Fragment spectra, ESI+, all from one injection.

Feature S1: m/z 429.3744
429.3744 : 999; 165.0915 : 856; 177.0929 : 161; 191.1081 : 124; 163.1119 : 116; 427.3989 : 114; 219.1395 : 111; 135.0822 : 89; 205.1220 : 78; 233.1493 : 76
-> Ion formula C29H49O2+; adduct and structure open. This scan alone may not settle the call. Observed at 8.9 min.
Peak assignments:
  163.1119: C11H15O+
  165.0915: C10H13O2+
  191.1081: C12H15O2+
  205.1220: C13H17O2+
  219.1395: C14H19O2+
  429.3744: C29H49O2+ (precursor)

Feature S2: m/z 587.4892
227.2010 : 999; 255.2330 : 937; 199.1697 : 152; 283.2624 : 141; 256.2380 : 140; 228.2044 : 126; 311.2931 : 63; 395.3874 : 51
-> C34H67O7+; most likely C34H66O7 as [M+H]+. No structure assigned. Observed at 8.6 min.
Peak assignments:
  199.1697: C12H23O2+
  227.2010: C14H27O2+
  255.2330: C16H31O2+
  283.2624: C18H35O2+
  311.2931: C20H39O2+
  395.3874: C26H51O2+
Possible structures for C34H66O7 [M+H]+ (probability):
  CCCCCCCCCCCCCC(=O)OCCOCCOCCOCCOC(=O)CCCCCCCCCCC (in silico), p=0.21
  none of these, p=0.79

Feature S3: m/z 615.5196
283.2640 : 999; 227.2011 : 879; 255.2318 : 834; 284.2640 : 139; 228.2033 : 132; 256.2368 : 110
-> Tentative composition C36H71O7+. Observed at 9.1 min.
Peak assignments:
  227.2011: C14H27O2+
  255.2318: C16H31O2+
  283.2640: C18H35O2+
Possible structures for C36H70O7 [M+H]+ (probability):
  CCCCCCCCCCCCCCCC(=O)OCCOCCOCCOCCOC(=O)CCCCCCCCCCC, p=0.43
  none of these, p=0.57

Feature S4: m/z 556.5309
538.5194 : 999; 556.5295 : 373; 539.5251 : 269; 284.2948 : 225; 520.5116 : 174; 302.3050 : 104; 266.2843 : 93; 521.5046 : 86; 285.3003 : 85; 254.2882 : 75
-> Likely the lipid Cer 34:0;O3 (C34H69NO4, [M+H]+). Observed at 8.4 min.
Peak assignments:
  266.2843: C18H36N+
  284.2948: C18H38NO+
  302.3050: C18H40NO2+
  520.5116: C34H66NO2+ loss of 2 H2O
  538.5194: C34H68NO3+ loss of H2O
  556.5295: C34H70NO4+ (precursor)

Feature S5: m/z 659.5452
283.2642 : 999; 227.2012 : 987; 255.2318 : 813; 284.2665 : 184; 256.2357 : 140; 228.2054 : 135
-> Tentative composition C38H75O8+. Another ion of the same compound would help confirm this. Observed at 8.9 min.
Peak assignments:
  227.2012: C14H27O2+
  255.2318: C16H31O2+
  283.2642: C18H35O2+

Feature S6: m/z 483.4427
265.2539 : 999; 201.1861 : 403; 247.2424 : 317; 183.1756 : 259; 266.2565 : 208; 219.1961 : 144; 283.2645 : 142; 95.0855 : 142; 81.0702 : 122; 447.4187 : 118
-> [M+H]+ of C30H58O4; a weak lead is 12-dodecanoyloxyoctadecanoic acid, CCCCCCCCCCCC(=O)OC(CCCCCC)CCCCCCCCCCC(=O)O or something close to it. Observed at 8.8 min.
Peak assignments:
  81.0702: C6H9+
  95.0855: C7H11+
  183.1756: C12H23O+
  201.1861: C12H25O2+
  219.1961: C12H27O3+
  247.2424: C18H31+
  265.2539: C18H33O+
  283.2645: C18H35O2+
  447.4187: C30H55O2+ loss of 2 H2O
Possible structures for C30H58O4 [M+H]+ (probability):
  FAHFA 30:0, CCCCCCCCCCCC(=O)OC(CCCCCCCCC)CCCCCCCC(=O)O, p=0.10
  12-dodecanoyloxyoctadecanoic acid, CCCCCCCCCCCC(=O)OC(CCCCCC)CCCCCCCCCCC(=O)O, p=0.10
  10-dodecanoyloxyoctadecanoic acid, CCCCCCCCCCCC(=O)OC(CCCCCCCC)CCCCCCCCC(=O)O, p=0.04
  none of these, p=0.76

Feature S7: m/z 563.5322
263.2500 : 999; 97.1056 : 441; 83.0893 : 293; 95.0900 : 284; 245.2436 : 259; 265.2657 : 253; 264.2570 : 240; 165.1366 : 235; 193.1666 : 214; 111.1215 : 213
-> No confident match or formula. Observed at 9.4 min.

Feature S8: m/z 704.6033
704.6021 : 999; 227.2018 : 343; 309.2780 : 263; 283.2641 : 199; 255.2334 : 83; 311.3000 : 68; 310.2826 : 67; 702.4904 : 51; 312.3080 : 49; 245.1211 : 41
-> Tentative composition C40H82NO8+. Observed at 8.9 min.
Peak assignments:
  227.2018: C14H27O2+
  255.2334: C16H31O2+
  283.2641: C18H35O2+
  309.2780: C20H37O2+
  704.6021: C40H82NO8+ (precursor)

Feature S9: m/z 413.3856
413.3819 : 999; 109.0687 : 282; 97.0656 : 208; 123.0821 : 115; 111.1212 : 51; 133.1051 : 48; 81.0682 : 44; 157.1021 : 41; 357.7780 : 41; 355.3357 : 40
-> Fragments with one fitting formula: 157.1021 C12H13+, 97.0656 C6H9O+. Observed at 9.2 min.

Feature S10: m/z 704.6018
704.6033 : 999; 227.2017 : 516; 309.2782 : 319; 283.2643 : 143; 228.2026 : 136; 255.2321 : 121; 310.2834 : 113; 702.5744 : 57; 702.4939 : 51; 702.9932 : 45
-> Candidate ion formulas, none certain: C40H82NO8+ (score 0.44, explains 52%). Observed at 8.9 min.

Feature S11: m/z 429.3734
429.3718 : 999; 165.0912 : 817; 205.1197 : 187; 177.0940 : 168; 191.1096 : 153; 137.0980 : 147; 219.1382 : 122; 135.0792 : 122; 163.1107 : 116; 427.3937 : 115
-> Ion formula C29H49O2+; adduct and structure open. This scan alone may not settle the call. Observed at 8.8 min.

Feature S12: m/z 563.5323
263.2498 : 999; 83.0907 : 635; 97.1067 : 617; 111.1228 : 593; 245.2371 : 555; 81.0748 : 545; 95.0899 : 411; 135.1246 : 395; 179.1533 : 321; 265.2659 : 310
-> Unknown. Observed at 9.4 min.

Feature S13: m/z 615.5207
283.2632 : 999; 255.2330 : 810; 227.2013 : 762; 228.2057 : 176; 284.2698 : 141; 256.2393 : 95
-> Tentative composition C36H71O7+. Observed at 9.1 min.
Peak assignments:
  227.2013: C14H27O2+
  255.2330: C16H31O2+
  283.2632: C18H35O2+
Possible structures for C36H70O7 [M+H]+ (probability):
  CCCCCCCCCCCCCCCC(=O)OCCOCCOCCOCCOC(=O)CCCCCCCCCCC, p=0.43
  none of these, p=0.57

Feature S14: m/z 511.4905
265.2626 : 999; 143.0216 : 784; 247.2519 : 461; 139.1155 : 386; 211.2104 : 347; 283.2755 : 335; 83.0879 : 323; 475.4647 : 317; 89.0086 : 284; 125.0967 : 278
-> Fragments with one fitting formula: 125.0967 C8H13O+. Observed at 9.3 min.

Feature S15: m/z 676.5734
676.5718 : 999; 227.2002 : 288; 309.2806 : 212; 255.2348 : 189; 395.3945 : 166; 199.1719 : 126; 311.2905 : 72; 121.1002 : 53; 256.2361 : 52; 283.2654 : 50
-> Tentative composition C38H78NO8+. This scan alone may not settle the call. Observed at 8.4 min.

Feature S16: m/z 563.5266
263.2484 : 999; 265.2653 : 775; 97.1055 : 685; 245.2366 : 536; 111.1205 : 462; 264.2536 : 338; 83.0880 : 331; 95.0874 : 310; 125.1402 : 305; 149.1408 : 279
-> Fragments with one fitting formula: 149.1408 C5H17N4O+. Observed at 9.3 min.

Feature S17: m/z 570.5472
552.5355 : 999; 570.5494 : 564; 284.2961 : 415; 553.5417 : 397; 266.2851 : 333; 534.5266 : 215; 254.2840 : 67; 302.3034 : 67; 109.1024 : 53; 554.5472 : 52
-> Tentatively the lipid Cer 35:0;O3 (C35H71NO4, [M+H]+). Observed at 8.5 min.
Peak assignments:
  254.2840: C17H36N+
  266.2851: C18H36N+
  284.2961: C18H38NO+
  534.5266: C35H68NO2+ loss of 2 H2O
  552.5355: C35H70NO3+ loss of H2O
  570.5494: C35H72NO4+ (precursor)

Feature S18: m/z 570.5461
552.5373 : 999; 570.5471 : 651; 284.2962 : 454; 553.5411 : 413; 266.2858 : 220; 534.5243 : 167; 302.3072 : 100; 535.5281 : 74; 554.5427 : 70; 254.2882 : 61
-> Tentatively the lipid Cer 35:0;O3 (C35H71NO4, [M+H]+). Observed at 8.5 min.
Peak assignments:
  266.2858: C18H36N+
  284.2962: C18H38NO+
  302.3072: C18H40NO2+
  534.5243: C35H68NO2+ loss of 2 H2O
  552.5373: C35H70NO3+ loss of H2O
  570.5471: C35H72NO4+ (precursor)

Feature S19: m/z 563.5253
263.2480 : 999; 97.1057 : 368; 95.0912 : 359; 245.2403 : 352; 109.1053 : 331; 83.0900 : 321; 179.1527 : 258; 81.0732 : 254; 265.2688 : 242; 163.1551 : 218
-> Fragments with one fitting formula: 163.1551 C6H19N4O+. Observed at 9.3 min.

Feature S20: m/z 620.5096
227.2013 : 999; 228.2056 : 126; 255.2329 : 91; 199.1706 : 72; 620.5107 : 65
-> [M+NH4]+ of C34H66O8; a weak lead is CCCCCCCCCCCC(=O)OCCOCCOCCOCCOCCOC(=O)CCCCCCCCCCC or something close to it. Observed at 7.9 min.
Peak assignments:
  199.1706: C12H23O2+
  227.2013: C14H27O2+
  255.2329: C16H31O2+
  620.5107: C34H70NO8+ (precursor)
Possible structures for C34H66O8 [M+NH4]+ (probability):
  CCCCCCCCCCCC(=O)OCCOCCOCCOCCOCCOC(=O)CCCCCCCCCCC, p=0.57
  none of these, p=0.43

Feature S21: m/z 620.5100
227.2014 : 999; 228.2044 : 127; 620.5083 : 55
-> [M+NH4]+ of C34H66O8; a weak lead is CCCCCCCCCCCC(=O)OCCOCCOCCOCCOCCOC(=O)CCCCCCCCCCC or something close to it. Observed at 7.9 min.
Peak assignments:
  227.2014: C14H27O2+
  620.5083: C34H70NO8+ (precursor)
Possible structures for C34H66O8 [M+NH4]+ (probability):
  CCCCCCCCCCCC(=O)OCCOCCOCCOCCOCCOC(=O)CCCCCCCCCCC, p=0.57
  none of these, p=0.43

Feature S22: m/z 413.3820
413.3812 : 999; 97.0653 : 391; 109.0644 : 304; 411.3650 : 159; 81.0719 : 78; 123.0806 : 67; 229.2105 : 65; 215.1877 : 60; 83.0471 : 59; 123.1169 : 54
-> Fragments with one fitting formula: 123.1169 C9H15+, 97.0653 C6H9O+. Observed at 9.2 min.

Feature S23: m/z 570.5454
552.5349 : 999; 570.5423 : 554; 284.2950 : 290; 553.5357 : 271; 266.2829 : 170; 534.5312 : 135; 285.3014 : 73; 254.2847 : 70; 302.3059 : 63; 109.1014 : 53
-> Tentatively the lipid Cer 35:0;O3 (C35H71NO4, [M+H]+). Observed at 8.5 min.
Peak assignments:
  109.1014: C8H13+
  254.2847: C17H36N+
  266.2829: C18H36N+
  284.2950: C18H38NO+
  302.3059: C18H40NO2+
  552.5349: C35H70NO3+ loss of H2O
  570.5423: C35H72NO4+ (precursor)

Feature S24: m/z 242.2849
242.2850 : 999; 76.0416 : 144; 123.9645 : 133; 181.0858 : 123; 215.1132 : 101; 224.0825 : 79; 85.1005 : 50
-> Tentative composition C16H36N+. Observed at 10.1 min.

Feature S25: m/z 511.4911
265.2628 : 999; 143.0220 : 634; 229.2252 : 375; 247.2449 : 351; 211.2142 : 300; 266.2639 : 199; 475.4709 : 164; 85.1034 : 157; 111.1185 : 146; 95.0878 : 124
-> Precursor loses 2 H2O to 475.4709. Observed at 9.3 min.

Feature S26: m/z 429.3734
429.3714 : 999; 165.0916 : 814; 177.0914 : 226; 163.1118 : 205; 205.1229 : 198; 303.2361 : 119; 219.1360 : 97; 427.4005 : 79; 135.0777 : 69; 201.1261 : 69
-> Ion formula C29H49O2+; adduct and structure open. This scan alone may not settle the call. Observed at 8.2 min.
Peak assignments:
  163.1118: C11H15O+
  165.0916: C10H13O2+
  177.0914: C11H13O2+
  205.1229: C13H17O2+
  429.3714: C29H49O2+ (precursor)
Possible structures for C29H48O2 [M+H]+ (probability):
  C=C(C)CCCC(C)CCCC(C)CCCC1(C)CCc2c(C)c(O)c(C)c(C)c2O1, p=0.30
  C=C(C)C(CCC(C)CCCC(C)C)CCC1(C)CCc2c(C)c(O)c(C)c(C)c2O1, p=0.03
  none of these, p=0.67

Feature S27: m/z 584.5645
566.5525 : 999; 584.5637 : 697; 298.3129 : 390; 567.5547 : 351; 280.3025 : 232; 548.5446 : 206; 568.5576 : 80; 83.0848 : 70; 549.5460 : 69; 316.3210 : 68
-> C36H74NO4+; most likely C36H73NO4 as [M+H]+. No structure assigned. Observed at 8.8 min.

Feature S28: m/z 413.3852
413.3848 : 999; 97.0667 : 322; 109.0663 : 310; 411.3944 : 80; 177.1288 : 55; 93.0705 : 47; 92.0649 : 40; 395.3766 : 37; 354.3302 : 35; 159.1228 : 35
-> Precursor loses H2O to 395.3766. Fragments with one fitting formula: 93.0705 C7H9+. Observed at 9.2 min.

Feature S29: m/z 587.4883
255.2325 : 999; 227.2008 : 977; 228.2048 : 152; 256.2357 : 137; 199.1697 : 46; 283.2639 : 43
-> Tentative composition C34H67O7+. Observed at 8.6 min.
Peak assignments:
  199.1697: C12H23O2+
  227.2008: C14H27O2+
  255.2325: C16H31O2+
  283.2639: C18H35O2+

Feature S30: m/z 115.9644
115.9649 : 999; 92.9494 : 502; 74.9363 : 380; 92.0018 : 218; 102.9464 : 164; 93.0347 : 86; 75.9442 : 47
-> Likely inorganic or metal-containing ion. Observed at 10.2 min.

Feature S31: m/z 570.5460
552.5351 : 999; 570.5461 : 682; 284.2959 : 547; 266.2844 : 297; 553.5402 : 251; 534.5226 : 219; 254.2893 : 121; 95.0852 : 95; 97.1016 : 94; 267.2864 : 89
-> Tentatively the lipid Cer 35:0;O3 (C35H71NO4, [M+H]+). Observed at 8.5 min.
Peak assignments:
  95.0852: C7H11+
  97.1016: C7H13+
  266.2844: C18H36N+
  284.2959: C18H38NO+
  534.5226: C35H68NO2+ loss of 2 H2O
  552.5351: C35H70NO3+ loss of H2O
  570.5461: C35H72NO4+ (precursor)

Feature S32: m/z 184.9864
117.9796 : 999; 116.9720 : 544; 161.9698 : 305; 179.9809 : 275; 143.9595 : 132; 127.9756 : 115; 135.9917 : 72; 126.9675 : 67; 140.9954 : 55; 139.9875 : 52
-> Likely inorganic or metal-containing ion. Observed at 10.2 min.

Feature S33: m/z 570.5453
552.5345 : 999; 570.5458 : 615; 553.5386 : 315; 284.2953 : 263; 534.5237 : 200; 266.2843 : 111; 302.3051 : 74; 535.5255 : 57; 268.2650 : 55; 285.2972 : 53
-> Tentatively the lipid Cer 35:0;O3 (C35H71NO4, [M+H]+). Observed at 8.6 min.
Peak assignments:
  266.2843: C18H36N+
  268.2650: C17H34NO+
  284.2953: C18H38NO+
  302.3051: C18H40NO2+
  534.5237: C35H68NO2+ loss of 2 H2O
  552.5345: C35H70NO3+ loss of H2O
  570.5458: C35H72NO4+ (precursor)

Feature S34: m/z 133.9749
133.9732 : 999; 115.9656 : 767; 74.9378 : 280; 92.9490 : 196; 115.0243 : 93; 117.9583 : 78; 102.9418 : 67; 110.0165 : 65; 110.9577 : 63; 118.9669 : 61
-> Likely inorganic or metal-containing ion. Observed at 10.2 min.

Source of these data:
Sample origin: Homo sapiens
MS platform: maXis
Study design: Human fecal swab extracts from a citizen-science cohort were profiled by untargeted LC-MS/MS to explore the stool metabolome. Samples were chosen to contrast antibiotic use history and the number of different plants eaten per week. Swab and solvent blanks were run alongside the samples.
Material: feces (swab extract)
Extract: 90% ethanol
Data set: AMG 500 09202016
Keywords: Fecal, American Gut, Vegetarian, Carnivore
